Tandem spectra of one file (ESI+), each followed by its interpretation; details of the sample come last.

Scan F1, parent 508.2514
86.096 4 C5H12N+
93.046 1
110.072 23 C5H8N3+
111.074 2
156.077 2
166.063 1
169.061 1 C7H9N2O3+
181.110 2
209.106 1 C14H13N2+
227.115 14
228.118 2
251.161 1
391.210 9
392.213 2
419.205 14
420.208 4
437.215 2 C19H29N6O6+ (loss of C3H5NO)
462.244 1
490.246 2
491.247 1
506.217 1
508.253 100 precursor
ID: Ion C22H34N7O7+, likely [M+H]+ of C22H33N7O7; structure open. Class: Polypeptides. Retention time: 109 s.
Ranked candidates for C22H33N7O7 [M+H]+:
12% CC(C)CC(NC(=O)CNC(=O)C1CCC(=O)N1)C(=O)NC(Cc1cnc[nH]1)C(=O)NC(C)C(=O)O (in silico)
7% CCC(C)C(NC(=O)CNC(=O)C1CCC(=O)N1)C(=O)NC(Cc1cnc[nH]1)C(=O)NC(C)C(=O)O (in silico)
81% something else

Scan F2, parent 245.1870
86.096 100 C5H12N+
87.102 7
101.098 4
120.087 4
122.079 4
129.101 2
132.102 11 C6H14NO2+
160.999 3
172.111 3
176.092 3
186.091 2
198.935 3
209.054 3
213.866 4
ID: Tentatively Leucylleucine, CC(C)CC(N)C(=O)NC(CC(C)C)C(=O)O or a related isomer (C12H24N2O3, [M+H]+). This scan alone may not settle the call. Retention time: 109 s.
Ranked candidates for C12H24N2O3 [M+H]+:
35% Leucylleucine, CC(C)CC(N)C(=O)NC(CC(C)C)C(=O)O
4% H-Leu-Ile-OH, CCC(C)C(NC(=O)C(N)CC(C)C)C(=O)O
61% something else

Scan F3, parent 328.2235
86.097 47 C5H12N+
116.071 99 C5H10NO2+
117.076 9
120.085 5
129.066 2
133.063 3
137.074 3
138.060 2
157.089 2
173.133 2
183.080 2
183.149 100 C10H19N2O+
184.152 10
185.164 72 C10H21N2O+
186.164 8
211.105 6
211.146 57
212.150 18
213.160 35 C11H21N2O2+
229.156 13 C14H19N3+•
304.979 2
326.208 8
ID: Tentatively Ile-Val-Pro, CCC(C)C(N)C(=O)NC(C(=O)N1CCCC1C(=O)O)C(C)C or a related isomer (C16H29N3O4, [M+H]+). Class: Carboxylic acids and derivatives. Retention time: 110 s.
Ranked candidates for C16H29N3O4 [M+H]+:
29% Val-Leu-Pro, CC(C)CC(NC(=O)C(N)C(C)C)C(=O)N1CCCC1C(=O)O
15% Val-Ile-Pro, CCC(C)C(NC(=O)C(N)C(C)C)C(=O)N1CCCC1C(=O)O
3% Ile-Val-Pro, CCC(C)C(N)C(=O)NC(C(=O)N1CCCC1C(=O)O)C(C)C
3% Leu-Val-Pro, CC(C)CC(N)C(=O)NC(C(=O)N1CCCC1C(=O)O)C(C)C
50% something else

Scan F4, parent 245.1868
86.096 100 C5H12N+
87.095 5
103.093 3
110.071 3
120.081 12 C8H10N+
130.054 3
145.106 4
149.929 4
154.072 4
160.969 5
183.107 5
197.103 5
197.134 3
198.968 4
200.196 5
227.116 7
228.100 3
245.186 13 precursor
ID: Ion C12H25N2O3+, likely [M+H]+ of C12H24N2O3; structure open. Class: Carboxylic acids and derivatives. This scan alone may not settle the call. Retention time: 110 s.
Ranked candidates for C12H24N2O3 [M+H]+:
9% Leucylleucine, CC(C)CC(N)C(=O)NC(CC(C)C)C(=O)O
7% H-Leu-Ile-OH, CCC(C)C(NC(=O)C(N)CC(C)C)C(=O)O
84% something else

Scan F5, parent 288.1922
86.097 100 C5H12N+
87.101 5
118.086 8 C5H12NO2+
129.103 10 C6H13N2O+
132.102 1
143.119 5 C7H15N2O+
157.098 3
171.113 20 C8H15N2O2+
172.118 1
175.108 23 C7H15N2O3+
176.111 2
288.191 6 precursor
ID: Tentatively Ile-Gly-Val, CCC(C)C(N)C(=O)NCC(=O)NC(C(=O)O)C(C)C or a related isomer (C13H25N3O4, [M+H]+). Class: Polypeptides. Retention time: 111 s.
Ranked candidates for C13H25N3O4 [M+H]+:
56% Ile-Gly-Val, CCC(C)C(N)C(=O)NCC(=O)NC(C(=O)O)C(C)C
6% Leu-Gly-Val, CC(C)CC(N)C(=O)NCC(=O)NC(C(=O)O)C(C)C
38% something else

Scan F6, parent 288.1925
86.097 100 C5H12N+
87.100 4
118.086 10 C5H12NO2+
129.102 12 C6H13N2O+
143.120 5
157.096 2
171.113 22 C8H15N2O2+
172.115 2
175.108 25 C7H15N2O3+
176.112 2
243.171 1
288.194 7 precursor
ID: Tentatively Ile-Gly-Val, CCC(C)C(N)C(=O)NCC(=O)NC(C(=O)O)C(C)C or a related isomer (C13H25N3O4, [M+H]+). Retention time: 112 s.
Ranked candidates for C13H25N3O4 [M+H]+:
57% Ile-Gly-Val, CCC(C)C(N)C(=O)NCC(=O)NC(C(=O)O)C(C)C
6% Leu-Gly-Val, CC(C)CC(N)C(=O)NCC(=O)NC(C(=O)O)C(C)C
37% something else

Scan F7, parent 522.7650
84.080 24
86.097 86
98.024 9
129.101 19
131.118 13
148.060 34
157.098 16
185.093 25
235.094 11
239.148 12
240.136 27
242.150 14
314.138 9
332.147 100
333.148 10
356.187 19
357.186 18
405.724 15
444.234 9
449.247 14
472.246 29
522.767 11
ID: Low-mass fragments fit 131.118 C6H15N2O+, 98.024 C4H4NO2+, 86.097 C5H12N+, 84.080 C5H10N+. Often a marker: 86.097 (leucine or isoleucine immonium), 84.080 (lysine or pipecolate immonium); isomers are possible. Retention time: 112 s.

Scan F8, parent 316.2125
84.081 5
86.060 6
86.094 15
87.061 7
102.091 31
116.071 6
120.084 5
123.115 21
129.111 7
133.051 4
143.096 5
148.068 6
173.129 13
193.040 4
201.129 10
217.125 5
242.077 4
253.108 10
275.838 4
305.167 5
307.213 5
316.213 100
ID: Composition C16H30NO5+; not identified further. This scan alone may not settle the call. Retention time: 112 s.

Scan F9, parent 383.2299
84.047 6
86.097 4 C5H12N+
101.073 6
110.070 8 C5H8N3+
127.086 26 C6H11N2O+
155.084 25
173.129 5 C8H17N2O2+
183.155 5
197.128 5 C10H17N2O2+
229.122 5 C15H17O2+
229.155 100 C11H21N2O3+
230.158 17
252.139 7 C17H18NO+
266.126 8
270.145 8 C12H20N3O4+
286.176 52 C13H24N3O4+ (loss of C5H7NO)
287.187 7 C16H23N4O+ (loss of C2H8O4)
315.153 6
337.221 5 C17H29N4O3+ (loss of CH2O2)
363.175 5
363.671 6
383.231 66 precursor
ID: Ion C18H31N4O5+, likely [M+H]+ of C18H30N4O5; structure open. Class: Polypeptides. This scan alone may not settle the call. Retention time: 113 s.
Ranked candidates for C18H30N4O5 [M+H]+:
7% CC(C)CC(NC(=O)C1CCCN1C(=O)CNC(=O)C1CCCN1)C(=O)O (in silico)
6% CCC(C)C(NC(=O)C1CCCN1C(=O)CNC(=O)C1CCCN1)C(=O)O (in silico)
87% something else

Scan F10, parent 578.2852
110.071 17 C5H8N3+
120.047 54 C4H10NOS+
130.087 17 C6H12NO2+
148.043 34 C5H10NO2S+
155.083 12
167.081 14 C8H11N2O2+
185.092 17 C8H13N2O3+
203.103 13 C8H15N2O4+
217.121 15
229.157 100 C16H21O+
230.158 13
266.126 12
268.127 14
312.196 20
314.170 26 C14H24N3O5+
332.127 45 C13H22N3O5S+
350.141 75 C14H24NO9+
376.193 69
514.289 17
575.275 12
576.292 13
578.288 39 precursor
ID: Ion C24H44N5O9S+, likely [M+H]+ of C24H43N5O9S; structure open. Retention time: 113 s.
Ranked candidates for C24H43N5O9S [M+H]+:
7% CC(C)CC(NC(=O)C1CCCN1C(=O)C(CCS(C)=O)NC(=O)C(NC(=O)C(N)C(C)O)C(C)O)C(=O)O (in silico)
3% CCC(C)C(NC(=O)C1CCCN1C(=O)C(CCS(C)=O)NC(=O)C(NC(=O)C(N)C(C)O)C(C)O)C(=O)O (in silico)
90% something else

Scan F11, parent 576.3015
86.096 11 C5H12N+
110.072 40 C5H8N3+
120.048 14
148.042 13
155.092 26 C6H11N4O+
217.116 27
229.154 20 C11H21N2O3+
235.122 16 C16H15N2+
236.120 12 C17H16O+•
266.124 34
314.169 100 C14H24N3O5+
315.174 17
332.130 10 C12H20N4O7+•
350.138 16
363.180 11 C20H27O6+
376.187 13 C19H26N3O5+
405.726 20
419.722 18
420.221 19 C20H30N5O5+
428.216 18 C23H30N3O5+
468.245 23
576.301 37 precursor
ID: Best ion formula, uncertain: C28H42N5O8+. This scan alone may not settle the call. Retention time: 115 s.

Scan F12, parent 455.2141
84.045 10 C4H6NO+
84.079 7 C5H10N+
86.059 15 C4H8NO+
110.071 6 C5H8N3+
120.078 6
127.086 46 C6H11N2O+
128.086 15
129.102 10 C6H13N2O+
155.082 100 C7H11N2O2+
167.081 5 C8H11N2O2+
171.076 10 C7H11N2O3+
211.110 6
215.137 48 C10H19N2O3+
237.113 6
302.174 10 C18H24NO3+
303.163 6
325.147 8
399.220 13 C18H31N4O6+ (loss of C2O2)
410.235 5
438.234 9
453.205 6
453.233 6
ID: Ion C20H31N4O8+, likely [M+H]+ of C20H30N4O8; structure open. This scan alone may not settle the call. Retention time: 115 s.
Ranked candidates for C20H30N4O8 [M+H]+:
15% CC(C)C(NC(=O)C1CCCN1C(=O)C(CCC(=O)O)NC(=O)C1CCC(=O)N1)C(=O)O (in silico)
85% something else

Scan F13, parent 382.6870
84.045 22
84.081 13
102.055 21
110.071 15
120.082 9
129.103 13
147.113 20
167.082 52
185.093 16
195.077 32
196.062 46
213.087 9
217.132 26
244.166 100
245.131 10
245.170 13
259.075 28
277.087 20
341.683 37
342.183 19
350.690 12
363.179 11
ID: Low-mass fragments fit 129.103 C6H13N2O+, 120.082 C8H10N+, 102.055 C4H8NO2+, 84.081 C5H10N+, 84.045 C4H6NO+. Often a marker: 84.045 (glutamate or glutamine fragment); isomers are possible. Retention time: 116 s.

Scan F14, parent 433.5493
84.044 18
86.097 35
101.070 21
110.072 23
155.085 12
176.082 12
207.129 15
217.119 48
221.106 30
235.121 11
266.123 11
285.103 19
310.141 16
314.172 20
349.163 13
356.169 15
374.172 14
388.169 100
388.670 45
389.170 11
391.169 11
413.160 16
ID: Low-mass fragments fit 155.085 C12H11+, 101.070 C4H9N2O+, 86.097 C5H12N+, 84.044 C4H6NO+. Often a marker: 86.097 (leucine or isoleucine immonium), 84.044 (glutamate or glutamine fragment); isomers are possible. Retention time: 116 s.

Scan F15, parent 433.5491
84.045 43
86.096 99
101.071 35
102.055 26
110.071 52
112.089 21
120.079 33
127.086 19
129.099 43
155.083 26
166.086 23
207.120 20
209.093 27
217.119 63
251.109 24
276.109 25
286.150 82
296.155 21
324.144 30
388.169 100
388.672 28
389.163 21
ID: Low-mass fragments fit 102.055 C4H8NO2+, 101.071 C4H9N2O+, 86.096 C5H12N+, 84.045 C4H6NO+. Often a marker: 86.096 (leucine or isoleucine immonium), 84.045 (glutamate or glutamine fragment); isomers are possible. Retention time: 117 s.

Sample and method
Study organism: Homo sapiens
MS platform: maXis
Strain: Microbacterium sp. F0373
Extract: SPE, 100% methanol elution
Setting: aerobic
Material: culture supernatant
Method: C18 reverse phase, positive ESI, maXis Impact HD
Medium: brain heart infusion broth
Project: HMP cultures full set
